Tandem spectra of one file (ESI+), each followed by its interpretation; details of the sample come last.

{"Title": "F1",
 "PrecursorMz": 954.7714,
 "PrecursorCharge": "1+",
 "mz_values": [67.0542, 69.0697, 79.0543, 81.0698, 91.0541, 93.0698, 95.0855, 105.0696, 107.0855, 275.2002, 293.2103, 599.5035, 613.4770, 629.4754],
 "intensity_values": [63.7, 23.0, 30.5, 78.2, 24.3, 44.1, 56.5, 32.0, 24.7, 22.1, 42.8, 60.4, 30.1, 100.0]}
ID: Best ion formula, uncertain: C57H105NNaO8+. This ion alone may not settle the call. Confidence 0.73. Retention time: 313 s.
Fragment ions: 599.5035 C39H67O4+; 293.2103 C18H29O3+; 275.2002 C18H27O2+; 107.0855 C8H11+; 105.0696 C8H9+; 95.0855 C7H11+; 93.0698 C7H9+; 91.0541 C7H7+; 81.0698 C6H9+; 79.0543 C6H7+; 69.0697 C5H9+; 67.0542 C5H7+

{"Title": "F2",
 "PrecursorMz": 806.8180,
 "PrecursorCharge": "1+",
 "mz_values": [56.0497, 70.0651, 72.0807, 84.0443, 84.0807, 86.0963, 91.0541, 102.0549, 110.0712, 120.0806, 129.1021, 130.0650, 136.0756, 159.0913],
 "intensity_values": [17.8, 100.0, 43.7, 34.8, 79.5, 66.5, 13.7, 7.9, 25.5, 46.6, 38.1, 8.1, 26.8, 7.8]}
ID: Low-mass fragments fit 159.0913 C10H11N2+, 136.0756 C8H10NO+, 130.0650 C9H8N+, 129.1021 C6H13N2O+, 120.0806 C8H10N+, 110.0712 C5H8N3+, 102.0549 C4H8NO2+, 91.0541 C7H7+, 86.0963 C5H12N+, 84.0807 C5H10N+, 84.0443 C4H6NO+, 72.0807 C4H10N+, 70.0651 C4H8N+, 56.0497 C3H6N+. Possible markers: 136.0756 (tyrosine immonium), 120.0806 (phenylalanine immonium), 110.0712 (histidine immonium). Retention time: 159 s.

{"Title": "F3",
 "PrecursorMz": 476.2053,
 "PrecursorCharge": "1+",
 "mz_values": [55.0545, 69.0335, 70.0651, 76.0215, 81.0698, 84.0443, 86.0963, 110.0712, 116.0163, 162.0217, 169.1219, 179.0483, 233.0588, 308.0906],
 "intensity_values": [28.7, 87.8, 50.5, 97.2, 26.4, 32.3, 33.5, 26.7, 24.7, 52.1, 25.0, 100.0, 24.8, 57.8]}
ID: Best ion formula, uncertain: C20H34N3O8S+. Class: Carboxylic acids and derivatives. Confidence 0.69. Retention time: 151 s.
Ranked candidates for C20H33N3O8S [M+H]+: CCCCCC1OC1C(CC=O)SCC(NC(=O)CCC(N)C(=O)O)C(=O)NCC(=O)O (in silico), p=7%; CCCCCC(O)C(C=CC=O)SCC(NC(=O)CCC(N)C(=O)O)C(=O)NCC(=O)O (in silico), p=4%; not listed, p=89%
Fragment ions: 308.0906 C10H18N3O6S+; 169.1219 C10H17O2+; 162.0217 C5H8NO3S+; 116.0163 C4H6NOS+; 110.0712 C5H8N3+; 86.0963 C5H12N+; 84.0443 C4H6NO+; 81.0698 C6H9+; 76.0215 C2H6NS+; 70.0651 C4H8N+; 69.0335 C4H5O+; 55.0545 C4H7+

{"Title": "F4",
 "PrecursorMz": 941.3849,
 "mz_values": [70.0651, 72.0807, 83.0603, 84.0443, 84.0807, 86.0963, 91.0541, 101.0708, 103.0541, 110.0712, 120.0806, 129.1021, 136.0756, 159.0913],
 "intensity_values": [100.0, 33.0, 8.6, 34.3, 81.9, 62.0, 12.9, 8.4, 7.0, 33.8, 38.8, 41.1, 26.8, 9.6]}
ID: Low-mass fragments fit 159.0913 C10H11N2+, 136.0756 C8H10NO+, 129.1021 C6H13N2O+, 120.0806 C8H10N+, 110.0712 C5H8N3+, 103.0541 C8H7+, 101.0708 C4H9N2O+, 91.0541 C7H7+, 86.0963 C5H12N+, 84.0807 C5H10N+, 84.0443 C4H6NO+, 83.0603 C4H7N2+, 72.0807 C4H10N+, 70.0651 C4H8N+. Possible markers: 136.0756 (tyrosine immonium), 120.0806 (phenylalanine immonium), 110.0712 (histidine immonium). Retention time: 154 s.

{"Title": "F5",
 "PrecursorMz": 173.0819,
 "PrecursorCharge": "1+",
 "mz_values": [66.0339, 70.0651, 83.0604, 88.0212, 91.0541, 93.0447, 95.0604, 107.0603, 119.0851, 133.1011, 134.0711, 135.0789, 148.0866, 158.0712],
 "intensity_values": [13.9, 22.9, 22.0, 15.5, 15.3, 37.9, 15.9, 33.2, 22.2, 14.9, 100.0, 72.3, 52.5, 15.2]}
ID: Best ion formula, uncertain: C9H9N4+. May be an in-source fragment. Retention time: 296 s.

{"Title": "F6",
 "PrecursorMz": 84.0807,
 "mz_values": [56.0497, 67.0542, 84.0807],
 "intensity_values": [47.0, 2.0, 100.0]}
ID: Ion formula C5H10N+; adduct and structure open. This scan alone may not settle the call. Confidence 0.98. Retention time: 110 s.
Fragment ions: 84.0807 precursor; 67.0542 C5H7+; 56.0497 C3H6N+

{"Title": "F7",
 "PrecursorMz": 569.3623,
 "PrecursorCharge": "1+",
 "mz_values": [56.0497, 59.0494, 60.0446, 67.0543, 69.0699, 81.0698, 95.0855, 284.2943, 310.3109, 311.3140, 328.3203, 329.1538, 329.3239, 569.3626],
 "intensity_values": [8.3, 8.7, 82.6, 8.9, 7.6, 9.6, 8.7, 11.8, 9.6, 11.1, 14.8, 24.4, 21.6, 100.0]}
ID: Best ion formula, uncertain: C30H58KO5S+. This ion alone may not settle the call. Retention time: 226 s.

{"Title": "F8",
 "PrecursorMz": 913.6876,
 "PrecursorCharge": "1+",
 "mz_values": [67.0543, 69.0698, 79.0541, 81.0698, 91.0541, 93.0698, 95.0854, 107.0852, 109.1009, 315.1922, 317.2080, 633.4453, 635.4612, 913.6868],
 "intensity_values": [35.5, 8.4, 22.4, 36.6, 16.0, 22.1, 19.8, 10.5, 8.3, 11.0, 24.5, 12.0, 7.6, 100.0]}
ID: Best ion formula, uncertain: C57H94NaO7+. Retention time: 318 s.
Fragment ions: 913.6868 precursor; 317.2080 C18H30NaO3+; 315.1922 C18H28NaO3+; 109.1009 C8H13+; 107.0852 C8H11+; 95.0854 C7H11+; 93.0698 C7H9+; 91.0541 C7H7+; 81.0698 C6H9+; 79.0541 C6H7+; 69.0698 C5H9+; 67.0543 C5H7+

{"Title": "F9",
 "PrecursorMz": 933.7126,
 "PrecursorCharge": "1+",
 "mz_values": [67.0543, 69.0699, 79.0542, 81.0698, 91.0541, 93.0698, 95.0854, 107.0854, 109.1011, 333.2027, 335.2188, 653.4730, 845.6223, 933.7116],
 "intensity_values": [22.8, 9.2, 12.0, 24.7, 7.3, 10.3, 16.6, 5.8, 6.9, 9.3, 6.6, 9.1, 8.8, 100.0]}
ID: Best ion formula, uncertain: C57H98NaO8+. Retention time: 327 s.
Fragment ions: 933.7116 precursor; 653.4730 C39H66NaO6+; 335.2188 C18H32NaO4+; 333.2027 C18H30NaO4+; 109.1011 C8H13+; 107.0854 C8H11+; 95.0854 C7H11+; 93.0698 C7H9+; 91.0541 C7H7+; 81.0698 C6H9+; 79.0542 C6H7+; 69.0699 C5H9+; 67.0543 C5H7+

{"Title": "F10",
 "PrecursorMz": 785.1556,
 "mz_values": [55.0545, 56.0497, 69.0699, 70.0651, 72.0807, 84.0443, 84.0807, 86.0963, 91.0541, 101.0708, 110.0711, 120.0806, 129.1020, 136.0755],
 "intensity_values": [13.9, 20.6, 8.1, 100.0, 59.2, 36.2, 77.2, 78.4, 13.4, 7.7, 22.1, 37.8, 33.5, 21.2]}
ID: Low-mass fragments fit 136.0755 C8H10NO+, 129.1020 C6H13N2O+, 120.0806 C8H10N+, 110.0711 C5H8N3+, 101.0708 C4H9N2O+, 91.0541 C7H7+, 86.0963 C5H12N+, 84.0807 C5H10N+, 84.0443 C4H6NO+, 72.0807 C4H10N+, 70.0651 C4H8N+, 69.0699 C5H9+, 56.0497 C3H6N+, 55.0545 C4H7+. Possible markers: 136.0755 (tyrosine immonium), 120.0806 (phenylalanine immonium), 110.0711 (histidine immonium). Retention time: 154 s.

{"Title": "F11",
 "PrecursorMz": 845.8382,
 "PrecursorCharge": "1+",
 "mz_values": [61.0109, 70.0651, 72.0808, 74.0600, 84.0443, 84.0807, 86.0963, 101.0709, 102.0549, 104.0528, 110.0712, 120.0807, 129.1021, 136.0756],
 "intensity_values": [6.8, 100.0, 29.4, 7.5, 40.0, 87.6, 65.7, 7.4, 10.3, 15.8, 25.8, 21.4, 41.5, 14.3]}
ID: Low-mass fragments fit 136.0756 C8H10NO+, 129.1021 C6H13N2O+, 120.0807 C8H10N+, 110.0712 C5H8N3+, 102.0549 C4H8NO2+, 101.0709 C4H9N2O+, 86.0963 C5H12N+, 84.0807 C5H10N+, 84.0443 C4H6NO+, 74.0600 C3H8NO+, 72.0808 C4H10N+, 70.0651 C4H8N+. Possible markers: 120.0807 (phenylalanine immonium), 110.0712 (histidine immonium), 84.0807 (lysine or pipecolate immonium). Retention time: 361 s.

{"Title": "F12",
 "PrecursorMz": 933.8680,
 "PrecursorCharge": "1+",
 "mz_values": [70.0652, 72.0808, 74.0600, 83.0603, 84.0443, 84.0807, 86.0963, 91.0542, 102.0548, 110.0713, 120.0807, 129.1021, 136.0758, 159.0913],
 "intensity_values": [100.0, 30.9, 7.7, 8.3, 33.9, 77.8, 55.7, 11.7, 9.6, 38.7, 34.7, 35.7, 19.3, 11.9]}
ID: Low-mass fragments fit 159.0913 C10H11N2+, 136.0758 C8H10NO+, 129.1021 C6H13N2O+, 120.0807 C8H10N+, 110.0713 C5H8N3+, 102.0548 C4H8NO2+, 91.0542 C7H7+, 86.0963 C5H12N+, 84.0807 C5H10N+, 84.0443 C4H6NO+, 83.0603 C4H7N2+, 74.0600 C3H8NO+, 72.0808 C4H10N+, 70.0652 C4H8N+. Possible markers: 136.0758 (tyrosine immonium), 120.0807 (phenylalanine immonium), 110.0713 (histidine immonium). Retention time: 358 s.

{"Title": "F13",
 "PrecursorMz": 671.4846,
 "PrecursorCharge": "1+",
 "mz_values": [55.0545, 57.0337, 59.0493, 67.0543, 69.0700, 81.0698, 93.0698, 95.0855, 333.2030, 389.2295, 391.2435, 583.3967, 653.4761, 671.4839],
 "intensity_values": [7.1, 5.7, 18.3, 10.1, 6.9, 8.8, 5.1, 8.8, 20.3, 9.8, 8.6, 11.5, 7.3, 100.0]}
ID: Best ion formula, uncertain: C39H68NaO7+. The call may need more than this one scan. Confidence 0.58. Retention time: 230 s.
Fragment ions: 671.4839 precursor; 653.4761 C39H66NaO6+; 583.3967 C34H56NaO6+; 389.2295 C21H34NaO5+; 333.2030 C18H30NaO4+; 95.0855 C7H11+; 93.0698 C7H9+; 81.0698 C6H9+; 69.0700 C5H9+; 67.0543 C5H7+; 59.0493 C3H7O+; 57.0337 C3H5O+; 55.0545 C4H7+

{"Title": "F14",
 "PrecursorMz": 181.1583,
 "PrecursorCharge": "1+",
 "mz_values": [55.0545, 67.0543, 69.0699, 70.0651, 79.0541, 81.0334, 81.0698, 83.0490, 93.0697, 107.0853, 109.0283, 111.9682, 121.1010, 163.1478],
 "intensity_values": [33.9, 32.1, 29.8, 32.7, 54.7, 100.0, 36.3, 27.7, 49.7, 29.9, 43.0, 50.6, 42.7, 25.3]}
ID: Mass differences fit H2O to 163.1478. Low-mass fragments fit 163.1478 C12H19+, 121.1010 C9H13+, 107.0853 C8H11+, 93.0697 C7H9+, 83.0490 C5H7O+, 81.0698 C6H9+, 81.0334 C5H5O+, 79.0541 C6H7+, 69.0699 C5H9+, 67.0543 C5H7+, 55.0545 C4H7+. Retention time: 12 s.

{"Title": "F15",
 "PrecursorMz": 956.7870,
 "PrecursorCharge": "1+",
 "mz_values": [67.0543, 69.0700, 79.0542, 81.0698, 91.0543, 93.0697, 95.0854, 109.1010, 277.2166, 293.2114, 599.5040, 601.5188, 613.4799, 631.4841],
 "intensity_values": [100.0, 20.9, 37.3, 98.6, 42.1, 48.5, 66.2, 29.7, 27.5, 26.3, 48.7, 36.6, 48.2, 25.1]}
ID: Low-mass fragments fit 109.1010 C8H13+, 95.0854 C7H11+, 93.0697 C7H9+, 91.0543 C7H7+, 81.0698 C6H9+, 79.0542 C6H7+, 69.0700 C5H9+, 67.0543 C5H7+. Possible markers: 91.0543 (benzyl or tropylium). Retention time: 324 s.

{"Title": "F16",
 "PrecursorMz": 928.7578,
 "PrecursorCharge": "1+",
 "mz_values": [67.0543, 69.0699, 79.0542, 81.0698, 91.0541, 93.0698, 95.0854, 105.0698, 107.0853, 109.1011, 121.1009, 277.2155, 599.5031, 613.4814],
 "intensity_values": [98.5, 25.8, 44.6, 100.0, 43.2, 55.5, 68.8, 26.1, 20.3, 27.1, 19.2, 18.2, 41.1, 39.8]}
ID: Best ion formula, uncertain: C57H102NO8+. Retention time: 314 s.
Fragment ions: 613.4814 C39H65O5+; 599.5031 C39H67O4+; 277.2155 C18H29O2+; 121.1009 C9H13+; 109.1011 C8H13+; 107.0853 C8H11+; 105.0698 C8H9+; 95.0854 C7H11+; 93.0698 C7H9+; 91.0541 C7H7+; 81.0698 C6H9+; 79.0542 C6H7+; 69.0699 C5H9+; 67.0543 C5H7+

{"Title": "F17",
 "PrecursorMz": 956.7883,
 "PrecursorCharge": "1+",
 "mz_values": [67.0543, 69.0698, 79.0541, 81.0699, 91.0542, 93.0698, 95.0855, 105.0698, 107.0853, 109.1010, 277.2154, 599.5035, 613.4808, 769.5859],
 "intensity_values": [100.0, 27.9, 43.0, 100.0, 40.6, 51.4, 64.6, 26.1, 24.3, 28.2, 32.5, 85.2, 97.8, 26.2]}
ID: Low-mass fragments fit 109.1010 C8H13+, 107.0853 C8H11+, 105.0698 C8H9+, 95.0855 C7H11+, 93.0698 C7H9+, 91.0542 C7H7+, 81.0699 C6H9+, 79.0541 C6H7+, 69.0698 C5H9+, 67.0543 C5H7+. Possible markers: 91.0542 (benzyl or tropylium). Retention time: 304 s.

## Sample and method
Organism or sample type: Mus musculus
Acquired on: Q Exactive
Preparation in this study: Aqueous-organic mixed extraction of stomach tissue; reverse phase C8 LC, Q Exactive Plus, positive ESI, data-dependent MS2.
Time: 89 days
Material: stomach tissue
Method: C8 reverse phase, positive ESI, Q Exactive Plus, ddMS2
Stomach position: middle
Health: Chagas disease (infected)
Study: Mice GIMap Stomach Positive
